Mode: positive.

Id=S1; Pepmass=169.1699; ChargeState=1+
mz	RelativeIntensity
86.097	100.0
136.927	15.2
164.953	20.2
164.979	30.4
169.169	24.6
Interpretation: Likely formula C10H20N2 ([M+H]+, ion C10H21N2+). Retention 12.3 min. Energy setting: 30.
Candidates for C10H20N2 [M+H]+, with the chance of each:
  33% 4-Piperidinopiperidine, C1CCN(C2CCNCC2)CC1
  67% other

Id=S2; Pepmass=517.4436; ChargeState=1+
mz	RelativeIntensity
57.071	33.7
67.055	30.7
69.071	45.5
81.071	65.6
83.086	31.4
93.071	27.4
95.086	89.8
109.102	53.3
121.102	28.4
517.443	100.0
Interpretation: Candidate ion formulas, none certain: C34H61OS+ 0.50. The first would be C34H60OS as [M+H]+. Fragments with one fitting formula: 121.102 C9H13+, 109.102 C8H13+, 95.086 C7H11+, 83.086 C6H11+, 81.071 C6H9+, 69.071 C5H9+, 67.055 C5H7+, 57.071 C4H9+. Retention 12.3 min. Energy setting: 30.

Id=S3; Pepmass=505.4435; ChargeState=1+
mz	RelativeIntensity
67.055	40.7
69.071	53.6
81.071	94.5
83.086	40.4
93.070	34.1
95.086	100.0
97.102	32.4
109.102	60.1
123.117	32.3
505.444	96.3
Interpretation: Candidate ion formulas, none certain: C33H61OS+ 0.53. Assuming C33H61OS+: main product ions: 109.102 C8H13+, 95.086 C7H11+, 81.071 C6H9+, 69.071 C5H9+. Retention 12.3 min. Energy setting: 30.

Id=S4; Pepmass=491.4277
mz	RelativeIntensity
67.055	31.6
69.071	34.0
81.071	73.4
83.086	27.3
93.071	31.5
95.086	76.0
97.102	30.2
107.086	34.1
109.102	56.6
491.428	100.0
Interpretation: Candidate ion formulas, none certain: C32H59OS+ 0.46. Fragments with one fitting formula: 109.102 C8H13+, 107.086 C8H11+, 97.102 C7H13+, 95.086 C7H11+, 93.071 C7H9+, 81.071 C6H9+, 69.071 C5H9+, 67.055 C5H7+. Retention 12.3 min. Energy setting: 30.

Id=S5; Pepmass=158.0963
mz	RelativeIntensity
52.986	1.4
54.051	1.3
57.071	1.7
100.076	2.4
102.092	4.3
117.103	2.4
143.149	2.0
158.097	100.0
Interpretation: Ion formula probably C11H12N+. May be an in-source fragment. Retention 12.3 min. Energy setting: 30.

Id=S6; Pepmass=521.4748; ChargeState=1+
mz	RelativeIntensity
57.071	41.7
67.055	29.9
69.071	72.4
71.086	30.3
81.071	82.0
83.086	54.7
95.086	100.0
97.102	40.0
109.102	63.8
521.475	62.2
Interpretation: Candidate ion formulas, none certain: C34H65OS+ 0.42. Fragments with one fitting formula: 109.102 C8H13+, 97.102 C7H13+, 95.086 C7H11+, 83.086 C6H11+, 81.071 C6H9+, 71.086 C5H11+, 69.071 C5H9+, 57.071 C4H9+. Retention 12.3 min. Energy setting: 30.

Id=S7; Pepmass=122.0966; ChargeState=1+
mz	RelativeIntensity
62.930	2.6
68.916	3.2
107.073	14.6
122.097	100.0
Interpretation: Likely formula C8H11N ([M+H]+, ion C8H12N+). Retention 12.3 min. Energy setting: 30.
Candidates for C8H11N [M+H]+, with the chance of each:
  36% N,N-Dimethylaniline, CN(C)c1ccccc1
  13% 2,4-Dimethylaniline, Cc1ccc(N)c(C)c1
  10% 3,4-Dimethylaniline, Cc1ccc(N)cc1C
  41% other

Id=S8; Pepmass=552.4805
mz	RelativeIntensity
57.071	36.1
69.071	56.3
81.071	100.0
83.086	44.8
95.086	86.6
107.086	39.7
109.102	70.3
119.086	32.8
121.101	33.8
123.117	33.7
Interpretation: Candidate ion formulas, none certain: C34H66NO2S+ 0.59. Fragments with one fitting formula: 121.101 C9H13+, 109.102 C8H13+, 107.086 C8H11+, 95.086 C7H11+, 83.086 C6H11+, 81.071 C6H9+, 69.071 C5H9+, 57.071 C4H9+. Retention 12.3 min. Energy setting: 30.

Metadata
Organism or sample type: Homo sapiens
Instrument: Thermo Q Exactive Orbitrap
Run details: time: 24 h; material: cultured cells; strain: T24 bladder cancer cell line; treatment: normoxia (control); method: positive mode, reversed phase; sample source: T24 cells
Study: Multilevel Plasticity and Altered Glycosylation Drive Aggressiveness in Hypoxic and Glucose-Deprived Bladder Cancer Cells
